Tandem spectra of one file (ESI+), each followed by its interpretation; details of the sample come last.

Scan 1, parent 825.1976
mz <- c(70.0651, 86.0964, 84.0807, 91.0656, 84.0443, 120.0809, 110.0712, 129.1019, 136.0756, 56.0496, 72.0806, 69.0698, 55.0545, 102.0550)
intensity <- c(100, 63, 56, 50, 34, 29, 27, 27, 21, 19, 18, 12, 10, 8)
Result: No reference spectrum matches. Formula: undetermined. Fragments with one fitting formula: 136.0756 C8H10NO+, 110.0712 C5H8N3+, 102.0550 C4H8NO2+, 86.0964 C5H12N+, 84.0807 C5H10N+, 84.0443 C4H6NO+, 72.0806 C4H10N+, 70.0651 C4H8N+, 69.0698 C5H9+, 56.0496 C3H6N+, 55.0545 C4H7+. Commonly read as 136.0756 (tyrosine immonium), 110.0712 (histidine immonium), 86.0964 (leucine or isoleucine immonium), though other structures fit. Elutes at 5.6 min.

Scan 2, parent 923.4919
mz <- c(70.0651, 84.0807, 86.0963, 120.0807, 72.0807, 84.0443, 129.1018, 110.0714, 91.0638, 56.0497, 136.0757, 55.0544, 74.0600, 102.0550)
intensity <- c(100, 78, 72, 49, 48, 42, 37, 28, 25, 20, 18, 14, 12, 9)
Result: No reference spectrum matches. Formula: undetermined. Fragments with one fitting formula: 136.0757 C8H10NO+, 110.0714 C5H8N3+, 102.0550 C4H8NO2+, 86.0963 C5H12N+, 84.0807 C5H10N+, 84.0443 C4H6NO+, 74.0600 C3H8NO+, 72.0807 C4H10N+, 70.0651 C4H8N+, 56.0497 C3H6N+, 55.0544 C4H7+. Commonly read as 136.0757 (tyrosine immonium), 110.0714 (histidine immonium), 86.0963 (leucine or isoleucine immonium), though other structures fit. Elutes at 5.6 min.

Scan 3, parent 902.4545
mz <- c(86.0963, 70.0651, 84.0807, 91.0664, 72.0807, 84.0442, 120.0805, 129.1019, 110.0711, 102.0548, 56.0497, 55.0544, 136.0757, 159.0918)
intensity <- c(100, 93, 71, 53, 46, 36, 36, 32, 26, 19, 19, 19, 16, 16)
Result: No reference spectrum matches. Formula: undetermined. Fragments with one fitting formula: 159.0918 C10H11N2+, 136.0757 C8H10NO+, 110.0711 C5H8N3+, 102.0548 C4H8NO2+, 86.0963 C5H12N+, 84.0807 C5H10N+, 84.0442 C4H6NO+, 72.0807 C4H10N+, 70.0651 C4H8N+, 56.0497 C3H6N+, 55.0544 C4H7+. Commonly read as 159.0918 (tryptophan immonium), 136.0757 (tyrosine immonium), 110.0711 (histidine immonium), though other structures fit. Elutes at 5.6 min.

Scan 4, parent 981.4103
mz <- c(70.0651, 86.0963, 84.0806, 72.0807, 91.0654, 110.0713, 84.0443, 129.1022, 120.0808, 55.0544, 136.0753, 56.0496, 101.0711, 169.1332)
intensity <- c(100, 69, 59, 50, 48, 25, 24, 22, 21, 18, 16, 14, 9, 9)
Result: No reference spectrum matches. Formula: undetermined. Fragments with one fitting formula: 169.1332 C9H17N2O+, 136.0753 C8H10NO+, 110.0713 C5H8N3+, 101.0711 C4H9N2O+, 86.0963 C5H12N+, 84.0806 C5H10N+, 84.0443 C4H6NO+, 72.0807 C4H10N+, 70.0651 C4H8N+, 56.0496 C3H6N+, 55.0544 C4H7+. Commonly read as 136.0753 (tyrosine immonium), 110.0713 (histidine immonium), 86.0963 (leucine or isoleucine immonium), though other structures fit. Elutes at 5.6 min.

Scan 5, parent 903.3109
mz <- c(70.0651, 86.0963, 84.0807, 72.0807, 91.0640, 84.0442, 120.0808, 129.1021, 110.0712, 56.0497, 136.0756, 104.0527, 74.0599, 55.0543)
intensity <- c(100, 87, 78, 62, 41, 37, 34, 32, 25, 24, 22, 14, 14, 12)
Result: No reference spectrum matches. Formula: undetermined. Fragments with one fitting formula: 136.0756 C8H10NO+, 110.0712 C5H8N3+, 86.0963 C5H12N+, 84.0807 C5H10N+, 84.0442 C4H6NO+, 74.0599 C3H8NO+, 72.0807 C4H10N+, 70.0651 C4H8N+, 56.0497 C3H6N+, 55.0543 C4H7+. Commonly read as 136.0756 (tyrosine immonium), 110.0712 (histidine immonium), 86.0963 (leucine or isoleucine immonium), though other structures fit. Elutes at 5.6 min.

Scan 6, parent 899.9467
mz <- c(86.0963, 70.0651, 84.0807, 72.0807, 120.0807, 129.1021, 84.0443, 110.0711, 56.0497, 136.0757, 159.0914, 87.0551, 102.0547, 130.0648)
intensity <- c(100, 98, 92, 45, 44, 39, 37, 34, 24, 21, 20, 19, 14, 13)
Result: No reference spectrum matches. Formula: undetermined. Fragments with one fitting formula: 159.0914 C10H11N2+, 136.0757 C8H10NO+, 130.0648 C9H8N+, 110.0711 C5H8N3+, 102.0547 C4H8NO2+, 87.0551 C3H7N2O+, 86.0963 C5H12N+, 84.0807 C5H10N+, 84.0443 C4H6NO+, 72.0807 C4H10N+, 70.0651 C4H8N+, 56.0497 C3H6N+. Commonly read as 159.0914 (tryptophan immonium), 136.0757 (tyrosine immonium), 110.0711 (histidine immonium), though other structures fit. Elutes at 5.6 min.

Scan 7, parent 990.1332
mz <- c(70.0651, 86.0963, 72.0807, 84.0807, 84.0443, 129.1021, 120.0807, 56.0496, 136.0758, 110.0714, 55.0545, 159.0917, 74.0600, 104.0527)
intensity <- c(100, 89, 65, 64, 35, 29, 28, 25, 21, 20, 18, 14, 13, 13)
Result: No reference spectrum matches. Formula: undetermined. Fragments with one fitting formula: 159.0917 C10H11N2+, 136.0758 C8H10NO+, 110.0714 C5H8N3+, 86.0963 C5H12N+, 84.0807 C5H10N+, 84.0443 C4H6NO+, 74.0600 C3H8NO+, 72.0807 C4H10N+, 70.0651 C4H8N+, 56.0496 C3H6N+, 55.0545 C4H7+. Commonly read as 136.0758 (tyrosine immonium), 110.0714 (histidine immonium), 86.0963 (leucine or isoleucine immonium), though other structures fit. Elutes at 5.6 min.

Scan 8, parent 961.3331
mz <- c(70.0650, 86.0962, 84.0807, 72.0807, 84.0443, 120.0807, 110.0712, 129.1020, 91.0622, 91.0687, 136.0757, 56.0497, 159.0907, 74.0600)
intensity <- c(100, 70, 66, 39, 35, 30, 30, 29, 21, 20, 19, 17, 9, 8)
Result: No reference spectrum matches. Formula: undetermined. Fragments with one fitting formula: 136.0757 C8H10NO+, 110.0712 C5H8N3+, 86.0962 C5H12N+, 84.0807 C5H10N+, 84.0443 C4H6NO+, 74.0600 C3H8NO+, 72.0807 C4H10N+, 70.0650 C4H8N+, 56.0497 C3H6N+. Commonly read as 136.0757 (tyrosine immonium), 110.0712 (histidine immonium), 86.0962 (leucine or isoleucine immonium), though other structures fit. Elutes at 5.7 min.

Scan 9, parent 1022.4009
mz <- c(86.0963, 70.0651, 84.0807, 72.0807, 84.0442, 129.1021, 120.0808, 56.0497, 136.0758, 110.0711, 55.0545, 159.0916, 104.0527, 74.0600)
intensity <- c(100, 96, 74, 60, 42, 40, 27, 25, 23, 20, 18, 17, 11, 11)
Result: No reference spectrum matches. Formula: undetermined. Fragments with one fitting formula: 159.0916 C10H11N2+, 136.0758 C8H10NO+, 110.0711 C5H8N3+, 86.0963 C5H12N+, 84.0807 C5H10N+, 84.0442 C4H6NO+, 74.0600 C3H8NO+, 72.0807 C4H10N+, 70.0651 C4H8N+, 56.0497 C3H6N+, 55.0545 C4H7+. Commonly read as 159.0916 (tryptophan immonium), 136.0758 (tyrosine immonium), 110.0711 (histidine immonium), though other structures fit. Elutes at 5.7 min.

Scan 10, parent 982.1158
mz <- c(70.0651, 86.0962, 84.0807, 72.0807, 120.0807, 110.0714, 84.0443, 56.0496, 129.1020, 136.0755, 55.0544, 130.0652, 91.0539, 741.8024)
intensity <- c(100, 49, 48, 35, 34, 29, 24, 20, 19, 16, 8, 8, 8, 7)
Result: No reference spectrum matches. Formula: undetermined. Fragments with one fitting formula: 136.0755 C8H10NO+, 130.0652 C9H8N+, 110.0714 C5H8N3+, 91.0539 C7H7+, 86.0962 C5H12N+, 84.0807 C5H10N+, 84.0443 C4H6NO+, 72.0807 C4H10N+, 70.0651 C4H8N+, 56.0496 C3H6N+, 55.0544 C4H7+. Commonly read as 136.0755 (tyrosine immonium), 110.0714 (histidine immonium), 86.0962 (leucine or isoleucine immonium), though other structures fit. Elutes at 5.7 min.

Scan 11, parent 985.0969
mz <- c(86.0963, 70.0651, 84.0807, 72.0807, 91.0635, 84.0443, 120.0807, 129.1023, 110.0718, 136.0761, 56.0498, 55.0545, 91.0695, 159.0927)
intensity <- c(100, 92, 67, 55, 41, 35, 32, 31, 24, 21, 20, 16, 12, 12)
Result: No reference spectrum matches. Formula: undetermined. Fragments with one fitting formula: 86.0963 C5H12N+, 84.0807 C5H10N+, 84.0443 C4H6NO+, 72.0807 C4H10N+, 70.0651 C4H8N+, 56.0498 C3H6N+, 55.0545 C4H7+. Commonly read as 86.0963 (leucine or isoleucine immonium), 84.0807 (lysine or pipecolate immonium), 84.0443 (glutamate or glutamine fragment), though other structures fit. Elutes at 5.7 min.

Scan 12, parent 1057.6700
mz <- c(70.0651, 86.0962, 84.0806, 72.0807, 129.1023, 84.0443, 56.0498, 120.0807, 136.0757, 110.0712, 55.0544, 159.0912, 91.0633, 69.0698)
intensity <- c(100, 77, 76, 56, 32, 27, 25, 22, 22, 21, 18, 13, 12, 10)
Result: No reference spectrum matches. Formula: undetermined. Fragments with one fitting formula: 159.0912 C10H11N2+, 136.0757 C8H10NO+, 110.0712 C5H8N3+, 86.0962 C5H12N+, 84.0806 C5H10N+, 84.0443 C4H6NO+, 72.0807 C4H10N+, 70.0651 C4H8N+, 69.0698 C5H9+, 56.0498 C3H6N+, 55.0544 C4H7+. Commonly read as 136.0757 (tyrosine immonium), 110.0712 (histidine immonium), 86.0962 (leucine or isoleucine immonium), though other structures fit. Elutes at 5.7 min.

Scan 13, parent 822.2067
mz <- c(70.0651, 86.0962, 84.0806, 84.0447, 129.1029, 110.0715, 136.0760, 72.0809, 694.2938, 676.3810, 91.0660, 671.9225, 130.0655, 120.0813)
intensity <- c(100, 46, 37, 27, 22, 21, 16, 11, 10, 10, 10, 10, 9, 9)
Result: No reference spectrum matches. Formula: undetermined. Fragments with one fitting formula: 136.0760 C8H10NO+, 110.0715 C5H8N3+, 86.0962 C5H12N+, 84.0806 C5H10N+, 84.0447 C4H6NO+, 72.0809 C4H10N+, 70.0651 C4H8N+. Commonly read as 136.0760 (tyrosine immonium), 110.0715 (histidine immonium), 86.0962 (leucine or isoleucine immonium), though other structures fit. Elutes at 5.7 min.

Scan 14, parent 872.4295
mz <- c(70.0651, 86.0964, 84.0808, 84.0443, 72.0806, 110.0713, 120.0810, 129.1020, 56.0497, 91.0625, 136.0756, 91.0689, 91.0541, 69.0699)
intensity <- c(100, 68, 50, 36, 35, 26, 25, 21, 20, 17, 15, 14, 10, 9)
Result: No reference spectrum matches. Formula: undetermined. Fragments with one fitting formula: 136.0756 C8H10NO+, 110.0713 C5H8N3+, 91.0541 C7H7+, 86.0964 C5H12N+, 84.0808 C5H10N+, 84.0443 C4H6NO+, 72.0806 C4H10N+, 70.0651 C4H8N+, 69.0699 C5H9+, 56.0497 C3H6N+. Commonly read as 110.0713 (histidine immonium), 86.0964 (leucine or isoleucine immonium), 84.0808 (lysine or pipecolate immonium), though other structures fit. Elutes at 5.7 min.

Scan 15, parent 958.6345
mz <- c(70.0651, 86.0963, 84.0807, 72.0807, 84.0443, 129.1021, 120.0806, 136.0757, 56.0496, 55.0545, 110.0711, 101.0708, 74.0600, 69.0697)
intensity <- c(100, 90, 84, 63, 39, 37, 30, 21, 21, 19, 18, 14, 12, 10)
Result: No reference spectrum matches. Formula: undetermined. Fragments with one fitting formula: 136.0757 C8H10NO+, 110.0711 C5H8N3+, 101.0708 C4H9N2O+, 86.0963 C5H12N+, 84.0807 C5H10N+, 84.0443 C4H6NO+, 74.0600 C3H8NO+, 72.0807 C4H10N+, 70.0651 C4H8N+, 69.0697 C5H9+, 56.0496 C3H6N+, 55.0545 C4H7+. Commonly read as 136.0757 (tyrosine immonium), 110.0711 (histidine immonium), 86.0963 (leucine or isoleucine immonium), though other structures fit. Elutes at 5.7 min.

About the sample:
Source: Mus musculus
Mass spectrometer: Q Exactive
Genotype: Baat knockout
Material: feces
Extract: 70% methanol
Study: BAAT knockout mouse metabolome
